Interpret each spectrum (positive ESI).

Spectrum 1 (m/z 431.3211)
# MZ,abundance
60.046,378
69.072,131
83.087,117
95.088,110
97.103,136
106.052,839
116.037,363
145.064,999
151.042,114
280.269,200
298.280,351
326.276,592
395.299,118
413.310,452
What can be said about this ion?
Neutral losses: H2O to 413.310, 2 H2O to 395.299. Elutes at 7.7 min.

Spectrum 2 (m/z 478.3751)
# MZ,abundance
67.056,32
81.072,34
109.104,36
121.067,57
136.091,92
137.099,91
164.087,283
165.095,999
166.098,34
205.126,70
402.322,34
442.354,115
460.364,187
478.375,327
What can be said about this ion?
Neutral losses: H2O to 460.364, 2 H2O to 442.354. Elutes at 8.2 min.

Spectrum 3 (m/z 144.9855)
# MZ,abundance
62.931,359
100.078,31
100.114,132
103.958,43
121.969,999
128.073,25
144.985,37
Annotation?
Reads as inorganic or metal-containing ion. Confidence 0.80. Elutes at 7.8 min.

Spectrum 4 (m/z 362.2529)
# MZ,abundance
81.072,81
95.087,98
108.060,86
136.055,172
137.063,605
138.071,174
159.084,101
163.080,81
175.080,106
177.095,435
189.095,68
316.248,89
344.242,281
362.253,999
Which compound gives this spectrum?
Neutral losses: H2O to 344.242, CH2O2 to 316.248. Elutes at 7.5 min.

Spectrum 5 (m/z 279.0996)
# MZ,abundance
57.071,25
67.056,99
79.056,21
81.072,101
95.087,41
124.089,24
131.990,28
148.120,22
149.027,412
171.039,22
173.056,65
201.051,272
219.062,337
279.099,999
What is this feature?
Fragments with one fitting formula: 173.056 C6H9N2O4+. Elutes at 7.5 min.

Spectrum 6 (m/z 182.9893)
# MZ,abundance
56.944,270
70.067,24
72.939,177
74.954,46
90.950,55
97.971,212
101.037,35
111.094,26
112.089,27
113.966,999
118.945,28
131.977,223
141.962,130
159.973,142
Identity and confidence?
Reads as inorganic or metal-containing ion. Confidence 0.80. Elutes at 8.8 min.

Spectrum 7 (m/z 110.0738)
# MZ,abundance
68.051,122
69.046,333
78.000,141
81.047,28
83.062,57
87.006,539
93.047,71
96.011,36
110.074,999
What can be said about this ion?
Neutral losses: NH3 to 93.047, HCN to 83.062. Elutes at 8.9 min.

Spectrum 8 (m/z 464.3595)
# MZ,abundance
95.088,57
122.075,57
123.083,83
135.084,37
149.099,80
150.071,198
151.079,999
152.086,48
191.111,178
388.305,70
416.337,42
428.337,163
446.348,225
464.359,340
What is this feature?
Neutral losses: H2O to 446.348, 2 H2O to 428.337. Elutes at 7.9 min.

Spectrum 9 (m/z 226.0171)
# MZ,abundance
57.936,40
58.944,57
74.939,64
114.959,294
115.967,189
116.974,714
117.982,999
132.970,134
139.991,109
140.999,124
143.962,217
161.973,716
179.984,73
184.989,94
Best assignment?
Reads as inorganic or metal-containing ion. Confidence 0.80. Elutes at 7.7 min.

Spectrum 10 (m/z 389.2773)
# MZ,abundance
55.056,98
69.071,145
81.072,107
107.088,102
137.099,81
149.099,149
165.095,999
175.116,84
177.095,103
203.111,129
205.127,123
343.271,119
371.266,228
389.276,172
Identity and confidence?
Neutral losses: H2O to 371.266, CH2O2 to 343.271. Elutes at 8.1 min.

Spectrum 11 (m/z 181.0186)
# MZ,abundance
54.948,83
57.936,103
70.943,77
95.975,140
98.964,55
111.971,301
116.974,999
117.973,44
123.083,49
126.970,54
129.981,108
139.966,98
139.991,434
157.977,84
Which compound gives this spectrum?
Reads as inorganic or metal-containing ion. Confidence 0.80. Elutes at 8.0 min.

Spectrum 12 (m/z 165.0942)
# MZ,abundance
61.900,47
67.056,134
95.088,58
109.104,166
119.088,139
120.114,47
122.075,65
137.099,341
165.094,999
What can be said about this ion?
Neutral losses: CO to 137.099, CH2O2 to 119.088. Elutes at 8.1 min.

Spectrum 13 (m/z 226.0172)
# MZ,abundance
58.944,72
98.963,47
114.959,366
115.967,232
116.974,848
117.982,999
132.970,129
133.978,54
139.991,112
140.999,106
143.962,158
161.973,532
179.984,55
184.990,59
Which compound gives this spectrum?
Reads as inorganic or metal-containing ion. Confidence 0.80. Elutes at 8.3 min.

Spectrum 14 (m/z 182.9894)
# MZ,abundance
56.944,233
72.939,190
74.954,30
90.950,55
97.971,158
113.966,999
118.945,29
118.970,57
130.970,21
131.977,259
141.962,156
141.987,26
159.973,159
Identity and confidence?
Reads as inorganic or metal-containing ion. Confidence 0.80. Elutes at 7.9 min.

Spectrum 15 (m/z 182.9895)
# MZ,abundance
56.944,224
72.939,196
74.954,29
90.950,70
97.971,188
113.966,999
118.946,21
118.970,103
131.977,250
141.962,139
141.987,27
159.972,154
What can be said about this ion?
Reads as inorganic or metal-containing ion. Confidence 0.80. Elutes at 7.1 min.

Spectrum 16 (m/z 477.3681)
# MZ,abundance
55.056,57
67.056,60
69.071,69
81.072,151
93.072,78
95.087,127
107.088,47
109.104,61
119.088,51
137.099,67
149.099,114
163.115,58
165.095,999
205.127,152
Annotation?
Best ion formula, uncertain: C28H49N2O4+. Another ion of the same compound would help confirm this. Some main peaks are unassigned, so the spectrum may be mixed. Elutes at 7.6 min.

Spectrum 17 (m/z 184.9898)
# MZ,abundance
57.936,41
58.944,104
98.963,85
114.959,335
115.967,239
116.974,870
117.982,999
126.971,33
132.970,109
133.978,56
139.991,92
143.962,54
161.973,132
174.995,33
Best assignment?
Reads as inorganic or metal-containing ion. Confidence 0.80. Elutes at 8.2 min.

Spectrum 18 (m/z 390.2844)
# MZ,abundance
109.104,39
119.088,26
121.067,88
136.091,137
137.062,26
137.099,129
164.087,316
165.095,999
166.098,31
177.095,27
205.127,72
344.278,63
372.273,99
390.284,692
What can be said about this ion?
Best ion formula, uncertain: C20H40NO6+. This spectrum alone may not be enough to confirm it. Some main peaks are unassigned, so the spectrum may be mixed. Elutes at 8.0 min.

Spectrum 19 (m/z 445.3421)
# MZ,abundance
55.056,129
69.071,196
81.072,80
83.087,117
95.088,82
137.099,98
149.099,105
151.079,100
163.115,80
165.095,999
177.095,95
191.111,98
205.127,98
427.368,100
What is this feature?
Best ion formula, uncertain: C27H45N2O3+. Another ion of the same compound would help confirm this. Some main peaks are unassigned, so the spectrum may be mixed. Elutes at 8.9 min.

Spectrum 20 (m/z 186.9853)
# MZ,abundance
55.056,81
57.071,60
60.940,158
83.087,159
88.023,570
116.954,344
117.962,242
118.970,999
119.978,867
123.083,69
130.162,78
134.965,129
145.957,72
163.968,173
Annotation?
Reads as inorganic or metal-containing ion. Confidence 0.80. Elutes at 6.9 min.

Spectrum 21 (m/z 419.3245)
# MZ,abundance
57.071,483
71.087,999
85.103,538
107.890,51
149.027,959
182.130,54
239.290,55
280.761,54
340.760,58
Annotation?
Ion formula C23H44N2NaO3+; adduct and structure open. Another ion of the same compound would help confirm this. Some main peaks are unassigned, so the spectrum may be mixed. Elutes at 7.2 min.

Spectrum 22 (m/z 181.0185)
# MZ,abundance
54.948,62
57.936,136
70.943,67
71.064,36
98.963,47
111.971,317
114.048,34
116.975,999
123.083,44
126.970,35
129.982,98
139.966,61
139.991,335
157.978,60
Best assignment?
Reads as inorganic or metal-containing ion. Confidence 0.80. Elutes at 7.4 min.

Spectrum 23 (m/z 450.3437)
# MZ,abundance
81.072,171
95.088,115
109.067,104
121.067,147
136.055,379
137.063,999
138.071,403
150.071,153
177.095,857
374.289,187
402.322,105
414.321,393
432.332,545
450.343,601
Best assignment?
Neutral losses: H2O to 432.332, 2 H2O to 414.321. Elutes at 7.6 min.

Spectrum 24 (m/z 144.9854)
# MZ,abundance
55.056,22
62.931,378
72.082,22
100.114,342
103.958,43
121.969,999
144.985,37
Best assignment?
Reads as inorganic or metal-containing ion. Confidence 0.80. Elutes at 8.7 min.

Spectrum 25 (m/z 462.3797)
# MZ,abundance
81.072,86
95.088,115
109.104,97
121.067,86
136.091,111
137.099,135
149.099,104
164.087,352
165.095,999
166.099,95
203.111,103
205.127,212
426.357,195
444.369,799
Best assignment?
Neutral losses: H2O to 444.369, 2 H2O to 426.357. Elutes at 8.0 min.

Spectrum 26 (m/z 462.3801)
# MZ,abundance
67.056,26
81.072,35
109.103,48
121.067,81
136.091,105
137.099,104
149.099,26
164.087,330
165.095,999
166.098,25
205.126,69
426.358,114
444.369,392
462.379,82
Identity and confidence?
Neutral losses: H2O to 444.369, 2 H2O to 426.358. Elutes at 8.7 min.

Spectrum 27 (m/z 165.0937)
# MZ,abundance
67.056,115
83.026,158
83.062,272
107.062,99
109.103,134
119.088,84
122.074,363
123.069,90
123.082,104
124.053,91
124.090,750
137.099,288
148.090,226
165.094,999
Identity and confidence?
Neutral losses: CO to 137.099, C2H2O to 123.082, CH2O2 to 119.088. Elutes at 8.8 min.

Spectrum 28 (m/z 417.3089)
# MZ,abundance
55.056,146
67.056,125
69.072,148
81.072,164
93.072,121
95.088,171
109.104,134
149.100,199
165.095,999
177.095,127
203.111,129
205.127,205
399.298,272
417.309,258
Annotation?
Neutral losses: H2O to 399.298. Elutes at 7.9 min.

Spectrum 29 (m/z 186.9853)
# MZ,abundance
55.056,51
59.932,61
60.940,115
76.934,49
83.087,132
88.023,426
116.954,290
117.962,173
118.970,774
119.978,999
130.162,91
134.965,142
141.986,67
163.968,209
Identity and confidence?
Reads as inorganic or metal-containing ion. Confidence 0.80. Elutes at 7.5 min.

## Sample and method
Organism or sample type: Mus musculus
Instrument: Q Exactive
Project: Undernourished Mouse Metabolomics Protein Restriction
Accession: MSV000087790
